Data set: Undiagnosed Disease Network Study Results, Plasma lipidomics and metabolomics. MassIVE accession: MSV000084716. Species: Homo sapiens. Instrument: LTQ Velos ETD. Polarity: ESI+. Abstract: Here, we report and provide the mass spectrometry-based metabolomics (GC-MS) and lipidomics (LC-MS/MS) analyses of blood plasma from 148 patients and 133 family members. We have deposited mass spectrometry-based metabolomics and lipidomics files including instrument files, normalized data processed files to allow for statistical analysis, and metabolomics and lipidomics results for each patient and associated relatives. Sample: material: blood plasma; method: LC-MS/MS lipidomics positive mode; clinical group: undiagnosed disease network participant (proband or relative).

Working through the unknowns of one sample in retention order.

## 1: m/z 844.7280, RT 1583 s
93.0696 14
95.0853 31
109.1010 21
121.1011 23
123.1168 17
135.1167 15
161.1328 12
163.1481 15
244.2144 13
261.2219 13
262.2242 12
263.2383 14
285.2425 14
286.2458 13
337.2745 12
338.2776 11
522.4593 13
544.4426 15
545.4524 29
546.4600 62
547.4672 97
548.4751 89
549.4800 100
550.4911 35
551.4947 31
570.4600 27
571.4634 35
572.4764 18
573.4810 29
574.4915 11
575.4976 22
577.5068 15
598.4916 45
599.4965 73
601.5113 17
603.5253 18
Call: Ion formula probably C53H96NO6+. What was isolated is the M+2 isotope of that ion.

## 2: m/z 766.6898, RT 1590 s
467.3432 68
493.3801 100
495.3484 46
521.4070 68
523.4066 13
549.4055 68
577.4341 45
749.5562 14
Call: Ion formula probably C47H92NO6+. Much of the strong signal is not assigned to this ion.

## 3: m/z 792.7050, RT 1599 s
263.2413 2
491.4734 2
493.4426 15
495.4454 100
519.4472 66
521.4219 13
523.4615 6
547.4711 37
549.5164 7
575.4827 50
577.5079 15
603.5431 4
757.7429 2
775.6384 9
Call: Composition C49H94NO6+; not identified further.

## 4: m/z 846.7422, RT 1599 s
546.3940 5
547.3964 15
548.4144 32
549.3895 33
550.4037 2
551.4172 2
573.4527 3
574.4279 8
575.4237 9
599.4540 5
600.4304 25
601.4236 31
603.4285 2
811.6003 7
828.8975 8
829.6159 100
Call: Ion formula probably C53H98NO6+. What was isolated is the M+2 isotope of that ion.

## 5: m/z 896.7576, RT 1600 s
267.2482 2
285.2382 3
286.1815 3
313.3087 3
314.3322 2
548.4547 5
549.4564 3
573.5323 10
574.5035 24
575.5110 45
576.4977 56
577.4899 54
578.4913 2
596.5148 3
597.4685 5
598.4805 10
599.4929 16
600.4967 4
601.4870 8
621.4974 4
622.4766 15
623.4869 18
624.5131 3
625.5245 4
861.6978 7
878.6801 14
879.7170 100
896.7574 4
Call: Composition C57H100NO6+; not identified further. What was isolated is the M+2 isotope of that ion.

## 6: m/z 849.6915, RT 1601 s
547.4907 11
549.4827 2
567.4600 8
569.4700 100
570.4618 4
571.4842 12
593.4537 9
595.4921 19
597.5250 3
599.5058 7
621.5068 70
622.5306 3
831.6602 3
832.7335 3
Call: Composition C53H94NaO6+; not identified further. Likely class: Glycerolipids. This scan alone may not settle the call.
Peaks: 547.4907 = C32H67O6+ | 571.4842 = C39H64NaO+ | 593.4537 = C37H62NaO4+

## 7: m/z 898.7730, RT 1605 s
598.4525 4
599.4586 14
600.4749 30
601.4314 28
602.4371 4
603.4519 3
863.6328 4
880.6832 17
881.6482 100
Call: Ion formula probably C57H102NO6+. What was isolated is the M+2 isotope of that ion.

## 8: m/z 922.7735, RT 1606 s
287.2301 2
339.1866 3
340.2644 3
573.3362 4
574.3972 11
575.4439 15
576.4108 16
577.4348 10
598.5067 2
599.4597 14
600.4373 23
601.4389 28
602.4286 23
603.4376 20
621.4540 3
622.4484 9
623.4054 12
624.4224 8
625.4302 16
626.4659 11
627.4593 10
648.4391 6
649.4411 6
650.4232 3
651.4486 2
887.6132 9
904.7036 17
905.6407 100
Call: Ion formula probably C59H102NO6+. What was isolated is the M+2 isotope of that ion.

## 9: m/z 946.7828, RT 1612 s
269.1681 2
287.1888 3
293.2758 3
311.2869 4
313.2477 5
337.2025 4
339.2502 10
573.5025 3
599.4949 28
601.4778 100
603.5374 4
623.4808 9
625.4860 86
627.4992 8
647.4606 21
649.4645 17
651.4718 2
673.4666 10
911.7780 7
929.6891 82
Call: Ion formula probably C61H104NO6+.

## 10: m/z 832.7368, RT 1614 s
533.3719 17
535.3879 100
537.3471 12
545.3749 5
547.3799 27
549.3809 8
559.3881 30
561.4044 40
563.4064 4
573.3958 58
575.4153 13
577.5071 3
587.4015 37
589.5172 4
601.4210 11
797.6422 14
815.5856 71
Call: Ion formula probably C52H98NO6+. Much of the strong signal is not assigned to this ion.

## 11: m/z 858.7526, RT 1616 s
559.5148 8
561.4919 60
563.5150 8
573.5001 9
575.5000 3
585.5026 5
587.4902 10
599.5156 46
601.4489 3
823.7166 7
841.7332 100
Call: Ion formula probably C54H100NO6+. This scan alone may not settle the call.

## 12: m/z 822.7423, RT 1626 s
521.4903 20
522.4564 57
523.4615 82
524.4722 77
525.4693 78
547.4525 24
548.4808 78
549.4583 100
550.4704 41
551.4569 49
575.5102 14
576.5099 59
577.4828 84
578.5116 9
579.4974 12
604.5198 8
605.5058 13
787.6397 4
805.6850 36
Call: Ion formula probably C51H98NO6+. What was isolated is the M+2 isotope of that ion.

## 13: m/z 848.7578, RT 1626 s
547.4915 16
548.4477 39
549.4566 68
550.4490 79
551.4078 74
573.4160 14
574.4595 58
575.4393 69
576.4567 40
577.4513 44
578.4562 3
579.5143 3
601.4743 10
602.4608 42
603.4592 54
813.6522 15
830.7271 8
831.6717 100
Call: Ion formula probably C53H100NO6+. What was isolated is the M+2 isotope of that ion.

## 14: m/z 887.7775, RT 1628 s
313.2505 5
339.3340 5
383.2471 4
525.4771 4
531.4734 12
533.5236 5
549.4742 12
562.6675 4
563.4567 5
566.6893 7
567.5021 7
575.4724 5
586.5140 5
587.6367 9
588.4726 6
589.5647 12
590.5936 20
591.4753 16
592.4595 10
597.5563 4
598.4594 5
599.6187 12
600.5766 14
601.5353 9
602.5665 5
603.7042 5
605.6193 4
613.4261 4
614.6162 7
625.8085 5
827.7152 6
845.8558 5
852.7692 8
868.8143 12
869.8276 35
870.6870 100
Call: Ion formula probably C55H103N2O6+. This ion alone may not settle the call.

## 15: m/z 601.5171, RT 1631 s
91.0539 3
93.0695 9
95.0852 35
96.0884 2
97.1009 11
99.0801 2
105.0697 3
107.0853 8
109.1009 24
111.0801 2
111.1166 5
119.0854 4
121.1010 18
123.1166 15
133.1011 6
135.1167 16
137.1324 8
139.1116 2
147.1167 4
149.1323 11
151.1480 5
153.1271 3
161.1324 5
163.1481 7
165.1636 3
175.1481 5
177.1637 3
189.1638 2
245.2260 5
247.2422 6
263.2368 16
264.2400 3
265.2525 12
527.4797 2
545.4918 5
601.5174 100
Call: Ion formula probably C39H69O4+.
Peaks: 91.0539 = C7H7+ | 93.0695 = C7H9+ | 95.0852 = C7H11+ | 97.1009 = C7H13+ | 99.0801 = C6H11O+ | 105.0697 = C8H9+ | 107.0853 = C8H11+ | 109.1009 = C8H13+ | 111.0801 = C7H11O+ | 111.1166 = C8H15+ | 119.0854 = C9H11+ | 121.1010 = C9H13+ | 123.1166 = C9H15+ | 133.1011 = C10H13+ | 135.1167 = C10H15+ | 137.1324 = C10H17+ | 139.1116 = C9H15O+ | 147.1167 = C11H15+ | 149.1323 = C11H17+ | 151.1480 = C11H19+ | 153.1271 = C10H17O+ | 161.1324 = C12H17+ | 163.1481 = C12H19+ | 165.1636 = C12H21+ | 175.1481 = C13H19+ | 177.1637 = C13H21+ | 189.1638 = C14H21+ | 245.2260 = C18H29+ | 247.2422 = C18H31+ | 263.2368 = C18H31O+ | 265.2525 = C18H33O+ | 527.4797 = C36H63O2+ | 545.4918 = C36H65O3+ | 601.5174 = precursor

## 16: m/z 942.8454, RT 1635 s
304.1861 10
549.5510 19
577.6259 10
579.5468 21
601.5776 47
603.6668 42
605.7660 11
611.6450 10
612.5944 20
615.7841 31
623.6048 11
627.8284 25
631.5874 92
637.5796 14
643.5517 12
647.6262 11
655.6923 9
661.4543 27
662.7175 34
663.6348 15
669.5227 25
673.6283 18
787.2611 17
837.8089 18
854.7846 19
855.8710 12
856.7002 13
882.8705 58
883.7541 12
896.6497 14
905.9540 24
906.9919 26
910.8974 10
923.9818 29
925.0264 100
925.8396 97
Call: Composition C60H112NO6+; not identified further.
